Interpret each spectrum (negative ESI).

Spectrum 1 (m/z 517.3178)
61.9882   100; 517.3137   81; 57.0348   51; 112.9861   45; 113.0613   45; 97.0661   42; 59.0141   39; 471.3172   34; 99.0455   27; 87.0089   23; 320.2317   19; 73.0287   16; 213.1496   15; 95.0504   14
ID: By mass alone: 113.0613 C6H9O2-, 99.0455 C5H7O2-, 97.0661 C6H9O-, 95.0504 C6H7O-, 87.0089 C3H3O3-, 59.0141 C2H3O2-, 57.0348 C3H5O-. No formula scored well. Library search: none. The spectrum may be mixed. RT = 2.0 min CE 28.

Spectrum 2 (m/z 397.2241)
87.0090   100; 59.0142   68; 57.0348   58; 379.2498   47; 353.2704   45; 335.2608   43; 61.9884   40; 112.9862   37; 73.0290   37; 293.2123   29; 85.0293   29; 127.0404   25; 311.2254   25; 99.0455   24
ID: Best ion formula, uncertain: C21H33O7-. RT = 2.0 min CE 28.
Assigned peaks: 57.0348 C3H5O-; 59.0142 C2H3O2-; 73.0290 C3H5O2-; 85.0293 C4H5O2-; 87.0090 C3H3O3-; 99.0455 C5H7O2-; 127.0404 C6H7O3-; 293.2123 C18H29O3- loss of C3H4O4

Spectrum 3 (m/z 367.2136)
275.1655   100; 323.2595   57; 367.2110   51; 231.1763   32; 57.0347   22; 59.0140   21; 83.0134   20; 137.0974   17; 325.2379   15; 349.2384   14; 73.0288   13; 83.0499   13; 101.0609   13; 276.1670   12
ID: Best ion formula, uncertain: C20H31O6-. RT = 2.0 min CE 28.
Assigned peaks: 57.0347 C3H5O-; 59.0140 C2H3O2-; 73.0288 C3H5O2-; 83.0134 C4H3O2-; 83.0499 C5H7O-; 101.0609 C5H9O2-; 137.0974 C9H13O-; 231.1763 C16H23O- loss of C4H8O5; 275.1655 C17H23O3- loss of C3H8O3; 367.2110 C20H31O6- precursor

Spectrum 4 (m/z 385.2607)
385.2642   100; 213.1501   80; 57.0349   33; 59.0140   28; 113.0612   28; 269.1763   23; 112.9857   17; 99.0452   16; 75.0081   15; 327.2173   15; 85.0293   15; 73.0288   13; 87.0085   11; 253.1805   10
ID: Candidate ion formulas, none certain: C21H37O6-, score 0.82. Assuming C21H37O6-: fragments: 327.2173 C18H31O5-, 269.1763 C15H25O4-, 253.1805 C15H25O3-, 213.1501 C12H21O3-, 113.0612 C6H9O2-, 99.0452 C5H7O2-, 87.0085 C3H3O3-, 85.0293 C4H5O2-, 75.0081 C2H3O3-, 73.0288 C3H5O2-, 59.0140 C2H3O2-, 57.0349 C3H5O-. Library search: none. The spectrum may be mixed. RT = 2.1 min CE 28.

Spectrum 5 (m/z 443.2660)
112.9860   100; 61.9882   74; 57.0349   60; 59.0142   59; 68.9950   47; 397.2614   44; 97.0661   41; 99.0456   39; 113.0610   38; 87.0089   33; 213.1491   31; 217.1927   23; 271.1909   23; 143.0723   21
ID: Best ion formula, uncertain: C23H39O8-. This ion alone may not settle the call. The spectrum may be mixed. RT = 2.1 min CE 28.
Assigned peaks: 57.0349 C3H5O-; 59.0142 C2H3O2-; 87.0089 C3H3O3-; 97.0661 C6H9O-; 99.0456 C5H7O2-; 113.0610 C6H9O2-; 143.0723 C7H11O3-; 213.1491 C12H21O3-; 271.1909 C15H27O4- loss of C8H12O4; 397.2614 C22H37O6- loss of CH2O2

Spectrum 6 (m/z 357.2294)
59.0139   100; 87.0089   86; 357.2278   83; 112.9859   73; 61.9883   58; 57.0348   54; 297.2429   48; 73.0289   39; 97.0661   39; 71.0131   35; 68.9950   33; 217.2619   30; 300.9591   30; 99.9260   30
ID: Best ion formula, uncertain: C19H33O6-. This ion alone may not settle the call. The spectrum may be mixed. RT = 2.1 min CE 28.
Assigned peaks: 57.0348 C3H5O-; 59.0139 C2H3O2-; 71.0131 C3H3O2-; 73.0289 C3H5O2-; 87.0089 C3H3O3-; 97.0661 C6H9O-; 357.2278 C19H33O6- precursor

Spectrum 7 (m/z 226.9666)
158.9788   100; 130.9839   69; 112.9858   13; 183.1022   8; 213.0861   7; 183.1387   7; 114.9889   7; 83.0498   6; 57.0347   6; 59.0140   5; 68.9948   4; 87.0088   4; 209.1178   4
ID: No formula scored well. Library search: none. The spectrum may be mixed. RT = 2.1 min CE 28.

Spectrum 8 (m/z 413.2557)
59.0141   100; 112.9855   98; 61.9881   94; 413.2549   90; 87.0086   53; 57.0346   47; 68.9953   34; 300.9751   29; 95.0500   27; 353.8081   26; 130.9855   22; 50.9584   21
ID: Best ion formula, uncertain: C22H37O7-. This ion alone may not settle the call. Some main peaks are unassigned, so the spectrum may be mixed. The spectrum may be mixed. RT = 2.1 min CE 28.

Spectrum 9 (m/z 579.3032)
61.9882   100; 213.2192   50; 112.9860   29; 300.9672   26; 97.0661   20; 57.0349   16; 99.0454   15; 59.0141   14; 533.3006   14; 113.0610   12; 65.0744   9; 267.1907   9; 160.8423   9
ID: By mass alone: 113.0610 C6H9O2-, 99.0454 C5H7O2-, 97.0661 C6H9O-, 59.0141 C2H3O2-, 57.0349 C3H5O-. No formula scored well. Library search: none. RT = 2.1 min CE 28.

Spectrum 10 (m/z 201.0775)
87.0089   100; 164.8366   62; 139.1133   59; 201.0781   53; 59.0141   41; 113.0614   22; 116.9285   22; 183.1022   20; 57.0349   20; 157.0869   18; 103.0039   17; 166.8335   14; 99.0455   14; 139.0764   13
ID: Best ion formula, uncertain: C9H13O5-. This spectrum alone may not be enough to confirm it. The spectrum may be mixed. RT = 2.1 min CE 28.
Assigned peaks: 57.0349 C3H5O- loss of C6H8O4; 59.0141 C2H3O2- loss of C7H10O3; 87.0089 C3H3O3- loss of C6H10O2; 99.0455 C5H7O2- loss of C4H6O3; 103.0039 C3H3O4- loss of C6H10O; 113.0614 C6H9O2- loss of C3H4O3; 139.0764 C8H11O2- loss of CH2O3; 157.0869 C8H13O3- loss of CO2; 201.0781 C9H13O5- precursor

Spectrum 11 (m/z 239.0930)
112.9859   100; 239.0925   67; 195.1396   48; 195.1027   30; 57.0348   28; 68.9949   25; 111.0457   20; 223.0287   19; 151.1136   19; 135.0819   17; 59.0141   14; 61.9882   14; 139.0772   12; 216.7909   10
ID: Ion formula C12H15O5-; adduct and structure open. A better scan would help confirm this. The spectrum may be mixed. RT = 2.1 min CE 28.

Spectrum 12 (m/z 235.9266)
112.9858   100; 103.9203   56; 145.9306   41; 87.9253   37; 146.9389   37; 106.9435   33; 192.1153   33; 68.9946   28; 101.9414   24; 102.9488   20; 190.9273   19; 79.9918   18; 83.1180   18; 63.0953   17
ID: Likely inorganic or metal-containing ion. RT = 2.1 min CE 28.

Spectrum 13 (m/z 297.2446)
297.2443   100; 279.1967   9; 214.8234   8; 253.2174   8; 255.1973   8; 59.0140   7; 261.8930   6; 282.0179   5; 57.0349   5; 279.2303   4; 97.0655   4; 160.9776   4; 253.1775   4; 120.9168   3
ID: Best ion formula, uncertain: C18H33O3-. The spectrum may be mixed. RT = 2.1 min CE 28.

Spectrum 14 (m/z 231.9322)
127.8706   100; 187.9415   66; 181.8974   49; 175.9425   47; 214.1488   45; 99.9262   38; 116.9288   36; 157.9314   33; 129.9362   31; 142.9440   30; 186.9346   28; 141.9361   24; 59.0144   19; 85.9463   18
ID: Likely inorganic or metal-containing ion. RT = 2.1 min CE 28.

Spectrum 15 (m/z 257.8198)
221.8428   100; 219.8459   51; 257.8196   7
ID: Likely inorganic or metal-containing ion. RT = 2.2 min CE 28.

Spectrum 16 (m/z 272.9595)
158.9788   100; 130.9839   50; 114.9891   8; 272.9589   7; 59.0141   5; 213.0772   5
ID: Likely inorganic or metal-containing ion. RT = 2.2 min CE 28.

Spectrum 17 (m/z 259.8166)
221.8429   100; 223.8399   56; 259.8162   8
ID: Likely inorganic or metal-containing ion. RT = 2.2 min CE 28.

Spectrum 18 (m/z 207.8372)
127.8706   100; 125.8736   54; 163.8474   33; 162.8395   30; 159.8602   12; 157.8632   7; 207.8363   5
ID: Likely inorganic or metal-containing ion. RT = 2.2 min CE 28.

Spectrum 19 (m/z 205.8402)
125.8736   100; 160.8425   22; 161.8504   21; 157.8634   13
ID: Likely inorganic or metal-containing ion. RT = 2.2 min CE 28.

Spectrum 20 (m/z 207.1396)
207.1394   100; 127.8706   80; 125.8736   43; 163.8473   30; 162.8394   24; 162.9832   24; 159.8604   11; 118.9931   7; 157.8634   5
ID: Likely inorganic or metal-containing ion. The spectrum may be mixed. RT = 2.2 min CE 28.

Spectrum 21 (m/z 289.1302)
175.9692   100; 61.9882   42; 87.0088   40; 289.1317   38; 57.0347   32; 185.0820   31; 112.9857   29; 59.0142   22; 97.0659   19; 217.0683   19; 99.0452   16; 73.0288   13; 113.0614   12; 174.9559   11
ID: By mass alone: 113.0614 C6H9O2-, 99.0452 C5H7O2-, 97.0659 C6H9O-, 87.0088 C3H3O3-, 59.0142 C2H3O2-, 57.0347 C3H5O-. No formula scored well. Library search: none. RT = 2.2 min CE 28.

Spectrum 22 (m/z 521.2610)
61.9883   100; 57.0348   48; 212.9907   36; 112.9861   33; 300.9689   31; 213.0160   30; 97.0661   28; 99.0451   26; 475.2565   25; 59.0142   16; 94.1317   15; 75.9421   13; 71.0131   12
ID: Best ion formula, uncertain: C24H41O12-. This spectrum alone may not be enough to confirm it. Some main peaks are unassigned, so the spectrum may be mixed. RT = 2.2 min CE 28.

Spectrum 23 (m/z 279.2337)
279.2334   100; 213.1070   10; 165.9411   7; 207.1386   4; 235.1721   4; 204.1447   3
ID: Ion formula C18H31O2-; adduct and structure open. RT = 2.2 min CE 28.

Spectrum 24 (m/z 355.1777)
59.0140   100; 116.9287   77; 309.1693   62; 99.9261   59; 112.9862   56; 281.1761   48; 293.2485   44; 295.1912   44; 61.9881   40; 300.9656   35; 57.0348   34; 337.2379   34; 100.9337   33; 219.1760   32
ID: Best ion formula, uncertain: C18H27O7-. This ion alone may not settle the call. The spectrum may be mixed. RT = 2.3 min CE 28.

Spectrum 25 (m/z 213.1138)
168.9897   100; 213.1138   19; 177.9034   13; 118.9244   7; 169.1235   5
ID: Best ion formula, uncertain: C11H17O4-. This spectrum alone may not be enough to confirm it. Some main peaks are unassigned, so the spectrum may be mixed. The spectrum may be mixed. RT = 2.3 min CE 28.

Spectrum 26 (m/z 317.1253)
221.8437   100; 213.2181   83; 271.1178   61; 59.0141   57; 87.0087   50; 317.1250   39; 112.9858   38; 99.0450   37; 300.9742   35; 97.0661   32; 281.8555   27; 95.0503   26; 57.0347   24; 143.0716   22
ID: Best ion formula, uncertain: C14H21O8-. A better scan would help confirm this. The spectrum may be mixed. RT = 2.3 min CE 28.

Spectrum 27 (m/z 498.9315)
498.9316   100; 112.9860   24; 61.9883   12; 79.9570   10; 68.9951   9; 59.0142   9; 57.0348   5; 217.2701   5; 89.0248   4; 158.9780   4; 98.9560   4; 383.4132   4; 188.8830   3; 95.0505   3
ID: By mass alone: 95.0505 C6H7O-, 89.0248 C3H5O3-, 59.0142 C2H3O2-, 57.0348 C3H5O-. Often a marker: 89.0248 (lactate); isomers are possible. No formula scored well. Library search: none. The spectrum may be mixed. RT = 2.3 min CE 28.

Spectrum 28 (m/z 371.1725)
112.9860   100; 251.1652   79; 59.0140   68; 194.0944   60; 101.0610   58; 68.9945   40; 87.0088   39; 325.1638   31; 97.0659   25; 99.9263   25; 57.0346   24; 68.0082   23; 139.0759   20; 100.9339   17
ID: By mass alone: 101.0610 C5H9O2-, 97.0659 C6H9O-, 87.0088 C3H3O3-, 59.0140 C2H3O2-, 57.0346 C3H5O-. No formula scored well. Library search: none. RT = 2.3 min CE 28.

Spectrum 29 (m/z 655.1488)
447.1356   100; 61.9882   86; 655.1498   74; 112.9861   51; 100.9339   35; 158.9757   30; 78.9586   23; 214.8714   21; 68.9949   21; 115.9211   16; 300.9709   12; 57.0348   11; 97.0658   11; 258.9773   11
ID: By mass alone: 97.0658 C6H9O-, 57.0348 C3H5O-. No formula scored well. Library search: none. RT = 2.3 min CE 28.

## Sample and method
Species: Mus musculus
MS platform: Thermo Q Exactive HF hybrid Orbitrap
This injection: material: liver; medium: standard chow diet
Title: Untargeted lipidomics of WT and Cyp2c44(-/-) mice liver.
